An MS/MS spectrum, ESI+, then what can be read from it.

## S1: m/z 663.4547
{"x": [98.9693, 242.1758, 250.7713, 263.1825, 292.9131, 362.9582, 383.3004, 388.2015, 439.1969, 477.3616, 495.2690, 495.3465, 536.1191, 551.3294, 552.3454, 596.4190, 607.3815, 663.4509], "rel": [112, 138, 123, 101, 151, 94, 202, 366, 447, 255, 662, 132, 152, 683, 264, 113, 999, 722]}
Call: Composition C42H64O4P+; not identified further. tR 11.8 min.

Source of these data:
Preparation in this study: Tissue extracted with acetonitrile:isopropanol:water (3:3:2), dried and resuspended in 50% acetonitrile; Q-TOF LC-MS/MS, positive mode.
Method: Q-TOF LC-MS/MS positive mode
Run type: pooled QC
Title: Metabolomics Workbench ST000330 - GNPS - Effects of Zinc on GI tract metabolites (Part 1: Esophagus)
